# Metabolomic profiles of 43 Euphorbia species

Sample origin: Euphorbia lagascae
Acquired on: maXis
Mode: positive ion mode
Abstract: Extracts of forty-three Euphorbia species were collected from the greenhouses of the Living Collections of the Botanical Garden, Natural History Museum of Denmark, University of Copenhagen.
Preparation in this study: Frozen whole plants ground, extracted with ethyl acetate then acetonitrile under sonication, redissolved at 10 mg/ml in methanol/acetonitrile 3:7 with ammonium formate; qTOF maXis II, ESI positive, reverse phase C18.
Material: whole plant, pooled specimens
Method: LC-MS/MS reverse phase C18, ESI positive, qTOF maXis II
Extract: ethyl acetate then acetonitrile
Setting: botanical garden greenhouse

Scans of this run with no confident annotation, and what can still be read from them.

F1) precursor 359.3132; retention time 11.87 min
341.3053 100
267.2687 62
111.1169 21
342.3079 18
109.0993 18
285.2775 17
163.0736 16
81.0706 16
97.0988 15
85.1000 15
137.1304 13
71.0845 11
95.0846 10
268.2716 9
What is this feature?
Fragments with one fitting formula: 95.0846 C7H11+, 85.1000 C6H13+, 71.0845 C5H11+.

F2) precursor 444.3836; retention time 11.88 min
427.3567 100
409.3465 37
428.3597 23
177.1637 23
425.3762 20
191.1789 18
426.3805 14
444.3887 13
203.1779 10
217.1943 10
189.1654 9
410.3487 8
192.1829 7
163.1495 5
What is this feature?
Precursor loses NH3 to 427.3567, H2O + NH3 to 409.3465.

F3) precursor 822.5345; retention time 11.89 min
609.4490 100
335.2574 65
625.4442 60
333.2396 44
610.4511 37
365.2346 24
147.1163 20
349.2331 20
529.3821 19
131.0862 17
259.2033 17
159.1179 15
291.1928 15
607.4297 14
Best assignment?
No confident match or formula.

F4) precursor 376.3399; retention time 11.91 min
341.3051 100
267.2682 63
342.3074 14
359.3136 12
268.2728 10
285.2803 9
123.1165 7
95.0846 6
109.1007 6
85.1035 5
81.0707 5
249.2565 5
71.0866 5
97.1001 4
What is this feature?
Fragments with one fitting formula: 123.1165 C9H15+, 109.1007 C8H13+, 95.0846 C7H11+.

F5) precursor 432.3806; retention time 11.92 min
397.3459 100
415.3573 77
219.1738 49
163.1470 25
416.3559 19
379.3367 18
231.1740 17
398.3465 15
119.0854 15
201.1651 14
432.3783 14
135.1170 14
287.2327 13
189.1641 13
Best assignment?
Fragments with one fitting formula: 163.1470 C12H19+, 119.0854 C9H11+.

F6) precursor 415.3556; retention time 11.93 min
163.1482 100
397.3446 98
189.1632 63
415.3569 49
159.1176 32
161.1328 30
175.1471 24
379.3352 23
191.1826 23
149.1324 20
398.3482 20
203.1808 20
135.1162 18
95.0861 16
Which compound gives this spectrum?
Precursor loses H2O to 397.3446.

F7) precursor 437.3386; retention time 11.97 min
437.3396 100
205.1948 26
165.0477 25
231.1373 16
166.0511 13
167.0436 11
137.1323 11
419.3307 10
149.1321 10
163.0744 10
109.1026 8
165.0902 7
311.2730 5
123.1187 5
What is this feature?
Ion formula probably C30H45O2+. A better scan would help confirm this.

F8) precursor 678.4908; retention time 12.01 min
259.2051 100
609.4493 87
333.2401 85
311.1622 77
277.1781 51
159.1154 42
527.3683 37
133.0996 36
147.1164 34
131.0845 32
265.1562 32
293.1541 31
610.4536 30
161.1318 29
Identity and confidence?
Ion formula probably C39H68NO8+.
Fragment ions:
m/z 333.2401 C21H33O3+
m/z 311.1622 C20H23O3+
m/z 277.1781 C17H25O3+
m/z 265.1562 C19H21O+
m/z 259.2051 C18H27O+
m/z 159.1154 C12H15+
m/z 131.0845 C10H11+

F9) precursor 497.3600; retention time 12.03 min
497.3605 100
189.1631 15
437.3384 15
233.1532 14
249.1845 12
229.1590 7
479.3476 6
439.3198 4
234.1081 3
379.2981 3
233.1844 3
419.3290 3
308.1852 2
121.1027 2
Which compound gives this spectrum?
The ion is C32H49O4+. A better scan would help confirm this.

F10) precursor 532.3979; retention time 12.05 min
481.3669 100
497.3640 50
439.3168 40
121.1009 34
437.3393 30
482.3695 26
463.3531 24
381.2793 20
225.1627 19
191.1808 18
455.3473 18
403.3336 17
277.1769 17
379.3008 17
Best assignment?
C32H54NO5+; most likely C32H50O5 as [M+NH4]+. No structure assigned.

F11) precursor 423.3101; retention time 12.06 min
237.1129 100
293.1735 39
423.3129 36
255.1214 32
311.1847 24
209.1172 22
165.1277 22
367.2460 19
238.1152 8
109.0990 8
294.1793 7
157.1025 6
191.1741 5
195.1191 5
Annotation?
Precursor loses C4H8 to 367.2460. Candidate ion formulas, none certain: C26H39N4O+ (score 0.17, explains 60%).

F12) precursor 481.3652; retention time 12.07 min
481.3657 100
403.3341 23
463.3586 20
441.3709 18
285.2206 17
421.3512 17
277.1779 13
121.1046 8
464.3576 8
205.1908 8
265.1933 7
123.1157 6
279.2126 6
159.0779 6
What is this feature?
Ion formula probably C32H49O3+. Possibly formed in the source.

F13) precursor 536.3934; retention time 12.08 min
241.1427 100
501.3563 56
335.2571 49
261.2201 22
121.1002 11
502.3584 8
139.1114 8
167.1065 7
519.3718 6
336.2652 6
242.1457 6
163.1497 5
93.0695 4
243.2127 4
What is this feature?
Ion formula probably C31H54NO6+.
Fragment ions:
m/z 501.3563 C31H49O5+ (loss of H2O + NH3)
m/z 335.2571 C21H35O3+
m/z 261.2201 C18H29O+
m/z 241.1427 C13H21O4+
m/z 139.1114 C9H15O+
m/z 93.0695 C7H9+

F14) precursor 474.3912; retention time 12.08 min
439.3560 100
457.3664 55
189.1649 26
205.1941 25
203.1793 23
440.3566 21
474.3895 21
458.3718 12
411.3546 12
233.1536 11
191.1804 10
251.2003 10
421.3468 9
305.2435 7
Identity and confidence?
Ion formula probably C30H52NO3+. Another ion of the same compound would help confirm this.
Fragment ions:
m/z 474.3895 precursor
m/z 457.3664 C30H49O3+ (loss of NH3)
m/z 439.3560 C30H47O2+ (loss of H2O + NH3)
m/z 305.2435 C20H33O2+
m/z 205.1941 C15H25+

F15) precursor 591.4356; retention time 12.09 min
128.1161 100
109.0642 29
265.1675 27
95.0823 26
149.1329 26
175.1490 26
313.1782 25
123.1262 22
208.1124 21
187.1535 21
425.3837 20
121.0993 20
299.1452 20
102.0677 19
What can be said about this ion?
Ion formula probably C34H59N2O6+.

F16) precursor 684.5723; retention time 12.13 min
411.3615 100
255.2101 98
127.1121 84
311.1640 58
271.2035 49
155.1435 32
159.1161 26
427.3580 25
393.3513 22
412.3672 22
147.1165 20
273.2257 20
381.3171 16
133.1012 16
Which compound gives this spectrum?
Fragments with one fitting formula: 159.1161 C12H15+.

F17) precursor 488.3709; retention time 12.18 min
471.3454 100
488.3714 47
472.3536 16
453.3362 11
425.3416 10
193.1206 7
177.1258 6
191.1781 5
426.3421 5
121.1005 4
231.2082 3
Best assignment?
[M+NH4]+ of C30H46O4; best candidate, uncertain: enoxolone, CC1(C(=O)O)CCC2(C)CCC3(C)C(=CC(=O)C4C5(C)CCC(O)C(C)(C)C5CCC43C)C2C1. Likely class: Prenol lipids.
Candidates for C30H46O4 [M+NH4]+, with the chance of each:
enoxolone, CC1(C(=O)O)CCC2(C)CCC3(C)C(=CC(=O)C4C5(C)CCC(O)C(C)(C)C5CCC43C)C2C1: 53%
CC1=C(O)C(=O)CC2C1(C)CCC1C2(C)CCC2(C)C3CC(C)(C(=O)O)CCC3(C)CCC12C: 11%
11-Keto-beta-boswellic acid, CC1CCC2(C)CCC3(C)C(=CC(=O)C4C5(C)CCC(O)C(C)(C(=O)O)C5CCC43C)C2C1C: 8%
Obtusilin, CC1CCC2(C(=O)O)CCC3(C)C(=CC(=O)C4C5(C)CCC(O)C(C)(C)C5CCC43C)C2C1C: 5%
CC1(C)CCC2(C(=O)O)CCC3(C)C(=CC(=O)C4C5(C)CCC(O)C(C)(C)C5CCC43C)C2C1: 4%
something else: 19%
Fragment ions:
m/z 488.3714 precursor
m/z 472.3536 C30H48O4+•
m/z 471.3454 C30H47O4+ (loss of NH3)
m/z 193.1206 C12H17O2+
m/z 191.1781 C14H23+
m/z 177.1258 C12H17O+

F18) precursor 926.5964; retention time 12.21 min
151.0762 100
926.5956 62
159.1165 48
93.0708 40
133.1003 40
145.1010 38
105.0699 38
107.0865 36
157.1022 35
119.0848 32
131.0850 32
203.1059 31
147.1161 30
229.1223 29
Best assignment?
Fragments with one fitting formula: 131.0850 C10H11+, 119.0848 C9H11+, 105.0699 C8H9+.

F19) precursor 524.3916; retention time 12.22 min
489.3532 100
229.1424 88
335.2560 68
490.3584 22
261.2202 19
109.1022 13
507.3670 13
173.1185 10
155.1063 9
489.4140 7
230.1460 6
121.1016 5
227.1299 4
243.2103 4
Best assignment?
Ion formula probably C30H54NO6+.
Fragment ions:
m/z 507.3670 C30H51O6+ (loss of NH3)
m/z 489.3532 C30H49O5+ (loss of H2O + NH3)
m/z 335.2560 C21H35O3+
m/z 261.2202 C18H29O+
m/z 229.1424 C12H21O4+
m/z 173.1185 C12H15N+•
m/z 155.1063 C9H15O2+

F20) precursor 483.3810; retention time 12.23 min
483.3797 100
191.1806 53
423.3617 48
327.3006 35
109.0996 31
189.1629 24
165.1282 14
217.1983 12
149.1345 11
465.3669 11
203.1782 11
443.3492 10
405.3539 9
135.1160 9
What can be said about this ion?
C32H51O3+; most likely C32H50O3 as [M+H]+. No structure assigned.

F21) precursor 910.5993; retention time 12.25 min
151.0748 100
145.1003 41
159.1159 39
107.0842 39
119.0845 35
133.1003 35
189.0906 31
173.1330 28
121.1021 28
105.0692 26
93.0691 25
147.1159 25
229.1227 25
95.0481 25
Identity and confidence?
Fragments with one fitting formula: 159.1159 C12H15+, 151.0748 C9H11O2+, 145.1003 C11H13+, 119.0845 C9H11+, 107.0842 C8H11+, 105.0692 C8H9+, 93.0691 C7H9+.

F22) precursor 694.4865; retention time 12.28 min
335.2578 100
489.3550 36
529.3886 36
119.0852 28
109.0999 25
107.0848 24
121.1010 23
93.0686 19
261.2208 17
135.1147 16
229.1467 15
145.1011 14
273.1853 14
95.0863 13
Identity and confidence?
Fragments with one fitting formula: 119.0852 C9H11+, 109.0999 C8H13+, 107.0848 C8H11+, 93.0686 C7H9+.

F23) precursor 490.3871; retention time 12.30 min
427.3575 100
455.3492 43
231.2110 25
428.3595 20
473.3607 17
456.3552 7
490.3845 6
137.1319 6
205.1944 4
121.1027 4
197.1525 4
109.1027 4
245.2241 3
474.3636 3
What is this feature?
The ion is C30H52NO4+. A better scan would help confirm this.

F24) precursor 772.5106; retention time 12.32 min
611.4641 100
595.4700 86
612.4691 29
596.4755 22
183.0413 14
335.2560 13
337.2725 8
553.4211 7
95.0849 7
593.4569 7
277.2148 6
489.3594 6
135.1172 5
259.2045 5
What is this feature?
Ion formula probably C41H75NO10P+.
Fragment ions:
m/z 611.4641 C39H63O5+
m/z 337.2725 C21H37O3+
m/z 335.2560 C21H35O3+
m/z 277.2148 C18H29O2+
m/z 259.2045 C18H27O+
m/z 183.0413 C5H12O5P+
m/z 95.0849 C7H11+

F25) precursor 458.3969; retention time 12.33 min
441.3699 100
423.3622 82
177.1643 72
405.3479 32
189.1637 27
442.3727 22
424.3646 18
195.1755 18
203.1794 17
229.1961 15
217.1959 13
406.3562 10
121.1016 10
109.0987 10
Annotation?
The ion is C30H52NO2+. Another ion of the same compound would help confirm this.

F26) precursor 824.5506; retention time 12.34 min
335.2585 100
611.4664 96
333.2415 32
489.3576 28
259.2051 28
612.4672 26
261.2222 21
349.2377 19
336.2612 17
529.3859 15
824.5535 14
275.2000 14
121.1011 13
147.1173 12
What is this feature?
Not annotated.

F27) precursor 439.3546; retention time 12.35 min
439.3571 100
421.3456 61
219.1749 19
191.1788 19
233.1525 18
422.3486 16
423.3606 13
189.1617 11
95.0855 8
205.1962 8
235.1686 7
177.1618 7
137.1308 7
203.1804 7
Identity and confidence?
Fragments with one fitting formula: 137.1308 C10H17+, 95.0855 C7H11+.

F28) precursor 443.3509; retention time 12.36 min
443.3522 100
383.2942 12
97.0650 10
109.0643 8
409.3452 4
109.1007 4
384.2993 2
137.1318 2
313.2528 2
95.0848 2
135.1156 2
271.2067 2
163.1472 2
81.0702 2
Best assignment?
Fragments with one fitting formula: 163.1472 C12H19+, 137.1318 C10H17+, 109.1007 C8H13+, 109.0643 C7H9O+, 95.0848 C7H11+, 81.0702 C6H9+.

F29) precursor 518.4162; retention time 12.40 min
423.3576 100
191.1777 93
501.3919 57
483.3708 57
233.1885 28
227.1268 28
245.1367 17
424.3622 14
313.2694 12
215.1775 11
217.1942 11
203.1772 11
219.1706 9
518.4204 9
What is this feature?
Candidate ion formulas, none certain: C32H56NO4+ (score 0.39, explains 66%).
